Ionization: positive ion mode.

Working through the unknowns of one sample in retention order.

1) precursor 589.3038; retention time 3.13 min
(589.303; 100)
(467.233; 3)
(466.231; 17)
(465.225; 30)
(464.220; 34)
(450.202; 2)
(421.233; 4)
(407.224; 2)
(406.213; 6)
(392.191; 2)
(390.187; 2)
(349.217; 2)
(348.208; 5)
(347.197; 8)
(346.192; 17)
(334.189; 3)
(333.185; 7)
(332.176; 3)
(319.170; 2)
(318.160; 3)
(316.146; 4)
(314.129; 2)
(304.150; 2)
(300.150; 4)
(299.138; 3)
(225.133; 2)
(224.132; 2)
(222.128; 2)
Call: Likely formula C33H40N4O6 ([M+H]+, ion C33H41N4O6+). Likely class: Tetrapyrroles and derivatives. Estimated probability 0.83.
Candidates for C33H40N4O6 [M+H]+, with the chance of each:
CC=C1C(=CC2=NC(=Cc3[nH]c(CC4NC(=O)C(CC)=C4C)c(C)c3CCC(=O)O)C(CCC(=O)O)=C2C)NC(=O)C1C (in silico): 13%
something else: 87%
Assigned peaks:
589.303 C33H41N4O6+ (precursor)
466.231 C26H32N3O5+ (loss of C7H9NO)
465.225 C28H33O6+ (loss of C5H8N4)
450.202 C25H28N3O5+ (loss of C8H13NO)
421.233 C22H33N2O6+ (loss of C11H8N2)
407.224 C27H27N4+ (loss of C6H14O6)
406.213 C24H28N3O3+ (loss of C9H13NO3)
349.217 C24H29O2+
346.192 C22H24N3O+
333.185 C23H25O2+
332.176 C21H22N3O+
319.170 C22H23O2+
318.160 C20H20N3O+
316.146 C22H20O2+•
314.129 C20H16N3O+
304.150 C12H22N3O6+
300.150 C20H18N3+
299.138 C17H19N2O3+
222.128 C16H16N+

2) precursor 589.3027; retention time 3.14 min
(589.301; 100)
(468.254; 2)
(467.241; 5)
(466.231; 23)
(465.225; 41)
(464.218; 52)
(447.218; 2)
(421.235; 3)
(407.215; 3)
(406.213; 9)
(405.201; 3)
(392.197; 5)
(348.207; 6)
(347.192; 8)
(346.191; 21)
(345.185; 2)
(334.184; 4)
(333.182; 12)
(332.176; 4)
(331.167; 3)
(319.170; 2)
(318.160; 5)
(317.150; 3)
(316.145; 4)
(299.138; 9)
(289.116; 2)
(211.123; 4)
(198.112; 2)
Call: Likely formula C33H40N4O6 ([M+H]+, ion C33H41N4O6+). Likely class: Tetrapyrroles and derivatives. Estimated probability 0.83.
Candidates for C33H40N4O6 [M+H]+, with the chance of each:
CC=C1C(=CC2=NC(=Cc3[nH]c(CC4NC(=O)C(CC)=C4C)c(C)c3CCC(=O)O)C(CCC(=O)O)=C2C)NC(=O)C1C (in silico): 13%
something else: 87%
Assigned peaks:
589.301 C33H41N4O6+ (precursor)
468.254 C31H34NO3+ (loss of C2H7N3O3)
466.231 C26H32N3O5+ (loss of C7H9NO)
465.225 C28H33O6+ (loss of C5H8N4)
405.201 C21H29N2O6+ (loss of C12H12N2)
392.197 C23H26N3O3+ (loss of C10H15NO3)
348.207 C22H26N3O+
346.191 C22H24N3O+
345.185 C24H25O2+
333.182 C18H25N2O4+
332.176 C21H22N3O+
318.160 C20H20N3O+
317.150 C17H21N2O4+
316.145 C20H18N3O+
299.138 C17H19N2O3+
289.116 C15H17N2O4+
211.123 C14H15N2+

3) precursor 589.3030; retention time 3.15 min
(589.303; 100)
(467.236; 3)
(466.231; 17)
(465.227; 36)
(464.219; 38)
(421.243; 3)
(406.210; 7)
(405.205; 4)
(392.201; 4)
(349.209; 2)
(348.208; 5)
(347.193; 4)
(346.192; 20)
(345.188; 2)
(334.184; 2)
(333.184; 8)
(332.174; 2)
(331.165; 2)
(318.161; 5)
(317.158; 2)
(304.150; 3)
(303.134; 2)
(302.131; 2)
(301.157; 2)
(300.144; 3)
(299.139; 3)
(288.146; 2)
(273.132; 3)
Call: Likely formula C33H40N4O6 ([M+H]+, ion C33H41N4O6+). Likely class: Tetrapyrroles and derivatives. Estimated probability 0.84.
Candidates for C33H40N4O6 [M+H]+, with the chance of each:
CC=C1C(=CC2=NC(=Cc3[nH]c(CC4NC(=O)C(CC)=C4C)c(C)c3CCC(=O)O)C(CCC(=O)O)=C2C)NC(=O)C1C (in silico): 13%
something else: 87%
Assigned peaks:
589.303 C33H41N4O6+ (precursor)
465.227 C28H33O6+ (loss of C5H8N4)
421.243 C21H33N4O5+ (loss of C12H8O)
406.210 C24H28N3O3+ (loss of C9H13NO3)
405.205 C26H29O4+ (loss of C7H12N4O2)
392.201 C28H26NO+ (loss of C5H15N3O5)
348.208 C22H26N3O+
333.184 C23H25O2+
332.174 C21H22N3O+
331.165 C18H23N2O4+
318.161 C20H20N3O+
304.150 C12H22N3O6+
303.134 C16H19N2O4+
300.144 C14H22NO6+
299.139 C17H19N2O3+
273.132 C13H21O6+

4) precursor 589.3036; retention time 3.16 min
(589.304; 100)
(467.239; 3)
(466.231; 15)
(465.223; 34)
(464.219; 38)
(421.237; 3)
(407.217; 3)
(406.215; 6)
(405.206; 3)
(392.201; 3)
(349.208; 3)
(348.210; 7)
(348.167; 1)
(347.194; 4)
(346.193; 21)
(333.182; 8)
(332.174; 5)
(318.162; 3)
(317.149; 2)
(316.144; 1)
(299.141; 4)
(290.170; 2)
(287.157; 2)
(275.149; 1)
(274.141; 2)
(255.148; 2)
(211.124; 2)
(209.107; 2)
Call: Likely formula C33H40N4O6 ([M+H]+, ion C33H41N4O6+). Likely class: Tetrapyrroles and derivatives. Estimated probability 0.84.
Candidates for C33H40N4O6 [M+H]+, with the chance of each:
CC=C1C(=CC2=NC(=Cc3[nH]c(CC4NC(=O)C(CC)=C4C)c(C)c3CCC(=O)O)C(CCC(=O)O)=C2C)NC(=O)C1C (in silico): 13%
something else: 87%
Assigned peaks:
589.304 C33H41N4O6+ (precursor)
467.239 C28H35O6+ (loss of C5H6N4)
466.231 C26H32N3O5+ (loss of C7H9NO)
465.223 C28H33O6+ (loss of C5H8N4)
405.206 C26H29O4+ (loss of C7H12N4O2)
392.201 C28H26NO+ (loss of C5H15N3O5)
349.208 C14H29N4O6+
348.210 C24H28O2+•
333.182 C18H25N2O4+
332.174 C21H22N3O+
317.149 C17H21N2O4+
290.170 C12H24N3O5+
255.148 C16H19N2O+
211.124 C14H15N2+
209.107 C14H13N2+

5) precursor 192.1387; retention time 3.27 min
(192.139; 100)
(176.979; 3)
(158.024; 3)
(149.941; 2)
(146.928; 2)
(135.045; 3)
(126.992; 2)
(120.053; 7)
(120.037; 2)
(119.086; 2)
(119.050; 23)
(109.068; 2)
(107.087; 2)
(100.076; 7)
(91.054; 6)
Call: Likely DEET, CCN(CC)C(=O)c1cccc(C)c1 (C12H17NO, [M+H]+). Likely class: Benzene and substituted derivatives. This scan alone may not settle the call. Estimated probability 0.84.
Candidates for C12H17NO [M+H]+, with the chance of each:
DEET, CCN(CC)C(=O)c1cccc(C)c1: 84%
something else: 16%
Assigned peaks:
192.139 C12H18NO+ (precursor)
119.086 C9H11+ (loss of C3H7NO)
119.050 C8H7O+ from *C(=O)c1cccc(C)c1
107.087 C8H11+ (loss of C4H7NO)
100.076 C5H10NO+ from *C(=O)N(CC)CC
91.054 C7H7+ from *c1cccc(C)c1

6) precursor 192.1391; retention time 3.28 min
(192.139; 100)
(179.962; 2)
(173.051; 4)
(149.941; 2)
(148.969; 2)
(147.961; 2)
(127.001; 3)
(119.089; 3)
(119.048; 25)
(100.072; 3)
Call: Best ion formula, uncertain: C12H18NO+. Likely class: Benzene and substituted derivatives. Estimated probability 0.86.
Assigned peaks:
192.139 C12H18NO+ (precursor)
119.048 C8H7O+ (loss of C4H11N)

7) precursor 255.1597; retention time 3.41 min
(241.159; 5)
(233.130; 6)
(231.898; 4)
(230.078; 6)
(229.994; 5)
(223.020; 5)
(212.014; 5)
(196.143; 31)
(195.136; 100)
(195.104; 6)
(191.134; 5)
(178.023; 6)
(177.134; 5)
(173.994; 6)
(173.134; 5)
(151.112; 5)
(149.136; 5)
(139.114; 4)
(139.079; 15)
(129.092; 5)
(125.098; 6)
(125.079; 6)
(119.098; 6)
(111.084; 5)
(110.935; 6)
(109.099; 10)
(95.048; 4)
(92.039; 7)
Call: Best ion formula, uncertain: C14H23O4+. Some main peaks are unassigned, so the spectrum may be mixed.

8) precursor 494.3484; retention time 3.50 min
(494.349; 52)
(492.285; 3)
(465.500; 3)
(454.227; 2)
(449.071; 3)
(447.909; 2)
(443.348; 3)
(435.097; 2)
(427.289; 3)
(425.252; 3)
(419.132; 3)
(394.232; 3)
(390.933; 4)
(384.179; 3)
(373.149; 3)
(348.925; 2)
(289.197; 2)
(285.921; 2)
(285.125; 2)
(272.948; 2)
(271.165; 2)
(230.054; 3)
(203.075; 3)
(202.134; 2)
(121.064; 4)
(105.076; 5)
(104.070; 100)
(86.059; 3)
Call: Best ion formula, uncertain: C28H48NO6+. Likely class: Steroids and steroid derivatives. Estimated probability 0.80.
Assigned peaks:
494.349 C28H48NO6+ (precursor)
104.070 C4H10NO2+

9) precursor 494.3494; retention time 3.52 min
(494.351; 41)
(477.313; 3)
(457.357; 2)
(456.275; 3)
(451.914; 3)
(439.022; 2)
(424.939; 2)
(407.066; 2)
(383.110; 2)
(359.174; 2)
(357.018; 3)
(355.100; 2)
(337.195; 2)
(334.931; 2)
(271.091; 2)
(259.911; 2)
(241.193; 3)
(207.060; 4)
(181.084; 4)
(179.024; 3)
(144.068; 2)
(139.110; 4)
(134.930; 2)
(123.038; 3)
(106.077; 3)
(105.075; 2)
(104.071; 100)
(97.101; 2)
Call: Best ion formula, uncertain: C28H48NO6+. Likely class: Steroids and steroid derivatives. Estimated probability 0.55.
Candidates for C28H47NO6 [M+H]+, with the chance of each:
CCOC(=O)CNC(=O)CCC(C)C1CCC2C3C(O)CC4CC(O)CCC4(C)C3CC(O)C12C: 14%
something else: 86%
Assigned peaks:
494.351 C28H48NO6+ (precursor)
104.071 C4H10NO2+

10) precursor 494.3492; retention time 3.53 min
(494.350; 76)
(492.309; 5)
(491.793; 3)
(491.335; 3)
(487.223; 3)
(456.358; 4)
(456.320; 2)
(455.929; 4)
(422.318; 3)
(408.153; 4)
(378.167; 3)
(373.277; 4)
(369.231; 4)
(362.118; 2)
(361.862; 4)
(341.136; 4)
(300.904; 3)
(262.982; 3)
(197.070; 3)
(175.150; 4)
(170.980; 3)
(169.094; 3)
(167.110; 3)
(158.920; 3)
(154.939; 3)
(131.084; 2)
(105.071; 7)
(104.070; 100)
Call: Best ion formula, uncertain: C28H48NO6+. Likely class: Steroids and steroid derivatives. Estimated probability 0.55.
Candidates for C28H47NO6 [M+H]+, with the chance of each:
CCOC(=O)CNC(=O)CCC(C)C1CCC2C3C(O)CC4CC(O)CCC4(C)C3CC(O)C12C: 14%
something else: 86%
Assigned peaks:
494.350 C28H48NO6+ (precursor)
104.070 C4H10NO2+

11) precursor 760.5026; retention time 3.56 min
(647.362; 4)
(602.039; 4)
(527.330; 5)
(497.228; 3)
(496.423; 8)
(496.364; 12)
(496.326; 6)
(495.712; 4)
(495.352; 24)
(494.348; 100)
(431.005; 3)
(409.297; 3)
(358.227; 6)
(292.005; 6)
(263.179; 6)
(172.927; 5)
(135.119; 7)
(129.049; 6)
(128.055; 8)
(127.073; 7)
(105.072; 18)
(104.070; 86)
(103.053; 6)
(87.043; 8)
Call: Small ions: 104.070 C4H10NO2+, 87.043 C4H7O2+. No confident formula. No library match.

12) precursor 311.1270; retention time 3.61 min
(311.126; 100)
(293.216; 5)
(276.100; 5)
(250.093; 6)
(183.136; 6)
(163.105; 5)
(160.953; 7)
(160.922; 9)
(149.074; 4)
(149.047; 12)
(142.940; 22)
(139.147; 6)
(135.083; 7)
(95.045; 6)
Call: Best ion formula, uncertain: C19H19O4+. The call may need more than this one scan.

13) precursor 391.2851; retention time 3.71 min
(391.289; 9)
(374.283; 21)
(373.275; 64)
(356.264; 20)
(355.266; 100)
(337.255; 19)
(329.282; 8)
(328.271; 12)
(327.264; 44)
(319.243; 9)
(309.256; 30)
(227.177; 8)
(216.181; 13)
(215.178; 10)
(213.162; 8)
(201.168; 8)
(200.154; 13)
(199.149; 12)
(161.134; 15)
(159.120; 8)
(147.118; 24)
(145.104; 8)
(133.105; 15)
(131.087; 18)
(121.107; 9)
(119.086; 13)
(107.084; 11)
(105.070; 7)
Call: Ion formula C24H39O4+; adduct and structure open. This scan alone may not settle the call.

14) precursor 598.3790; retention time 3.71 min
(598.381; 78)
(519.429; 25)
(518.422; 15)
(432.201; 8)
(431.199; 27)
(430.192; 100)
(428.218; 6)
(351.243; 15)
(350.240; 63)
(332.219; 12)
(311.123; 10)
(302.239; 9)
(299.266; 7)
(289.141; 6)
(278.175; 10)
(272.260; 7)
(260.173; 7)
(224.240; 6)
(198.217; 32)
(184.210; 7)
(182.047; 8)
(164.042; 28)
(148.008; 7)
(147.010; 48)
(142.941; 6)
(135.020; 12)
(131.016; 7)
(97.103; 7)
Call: Mass differences fit SO3 to 518.422. No confident formula. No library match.

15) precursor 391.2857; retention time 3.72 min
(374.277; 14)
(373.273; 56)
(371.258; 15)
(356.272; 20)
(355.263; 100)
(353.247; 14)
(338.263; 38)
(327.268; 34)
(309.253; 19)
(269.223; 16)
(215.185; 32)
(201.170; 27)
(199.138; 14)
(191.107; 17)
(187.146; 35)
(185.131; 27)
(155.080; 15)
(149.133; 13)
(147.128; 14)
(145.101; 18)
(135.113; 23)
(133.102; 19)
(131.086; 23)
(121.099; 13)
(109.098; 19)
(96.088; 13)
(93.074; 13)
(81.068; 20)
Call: Ion formula C24H39O4+; adduct and structure open.

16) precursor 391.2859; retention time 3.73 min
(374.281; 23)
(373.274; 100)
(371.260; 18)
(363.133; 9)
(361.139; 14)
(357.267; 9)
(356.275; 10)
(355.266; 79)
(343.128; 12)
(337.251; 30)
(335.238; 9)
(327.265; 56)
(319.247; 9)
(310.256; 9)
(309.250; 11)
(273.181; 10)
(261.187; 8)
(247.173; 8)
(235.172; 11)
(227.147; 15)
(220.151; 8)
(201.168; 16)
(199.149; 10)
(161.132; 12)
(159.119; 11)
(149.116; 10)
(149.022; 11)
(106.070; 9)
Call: Ion formula C24H39O4+; adduct and structure open.

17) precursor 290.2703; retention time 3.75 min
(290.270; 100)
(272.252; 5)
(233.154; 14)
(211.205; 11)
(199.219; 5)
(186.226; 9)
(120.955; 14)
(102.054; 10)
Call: Best ion formula, uncertain: C16H36NO3+. This scan alone may not settle the call.

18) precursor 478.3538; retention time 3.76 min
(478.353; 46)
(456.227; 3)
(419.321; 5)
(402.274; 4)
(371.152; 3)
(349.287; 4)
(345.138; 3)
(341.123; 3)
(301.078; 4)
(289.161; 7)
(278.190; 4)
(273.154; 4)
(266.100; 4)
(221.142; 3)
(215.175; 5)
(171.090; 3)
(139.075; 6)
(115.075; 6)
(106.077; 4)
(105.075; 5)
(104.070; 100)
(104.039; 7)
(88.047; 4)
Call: Best ion formula, uncertain: C28H48NO5+. This scan alone may not settle the call. Estimated probability 0.76.
Candidates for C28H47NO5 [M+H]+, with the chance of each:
CCOC(=O)CNC(=O)CCC(C)C1CCC2C3CCC4CC(O)CCC4(C)C3CC(O)C12C: 5%
CCOC(=O)CNC(=O)CCC(C)C1CCC2C3C(O)CC4CC(O)CCC4(C)C3CCC12C: 4%
COC(=O)CCNC(=O)CCC(C)C1CCC2C3C(O)CC4CC(O)CCC4(C)C3CCC12C: 3%
something else: 88%
Assigned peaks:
478.353 C28H48NO5+ (precursor)
139.075 C8H11O2+
115.075 C6H11O2+
104.070 C4H10NO2+

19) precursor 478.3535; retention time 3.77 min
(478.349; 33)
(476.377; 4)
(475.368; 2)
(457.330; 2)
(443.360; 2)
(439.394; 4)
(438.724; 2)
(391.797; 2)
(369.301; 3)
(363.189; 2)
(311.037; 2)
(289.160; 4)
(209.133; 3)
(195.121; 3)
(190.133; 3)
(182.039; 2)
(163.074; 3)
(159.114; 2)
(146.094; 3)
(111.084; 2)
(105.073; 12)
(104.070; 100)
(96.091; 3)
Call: Best ion formula, uncertain: C28H48NO5+. Likely class: Steroids and steroid derivatives. Estimated probability 0.74.
Candidates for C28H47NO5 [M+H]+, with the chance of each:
CCOC(=O)CNC(=O)CCC(C)C1CCC2C3CCC4CC(O)CCC4(C)C3CC(O)C12C: 9%
CCOC(=O)CNC(=O)CCC(C)C1CCC2C3C(O)CC4CC(O)CCC4(C)C3CCC12C: 7%
COC(=O)CCNC(=O)CCC(C)C1CCC2C3C(O)CC4CC(O)CCC4(C)C3CCC12C: 6%
gamma-aminobutyroursodeoxycholic acid, CC(CCC(=O)NCCCC(=O)O)C1CCC2C3C(O)CC4CC(O)CCC4(C)C3CCC12C: 5%
CC(CC(=O)O)NC(=O)CCC(C)C1CCC2C3C(O)CC4CC(O)CCC4(C)C3CCC12C: 5%
something else: 68%
Assigned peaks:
478.349 C28H48NO5+ (precursor)
104.070 C4H10NO2+
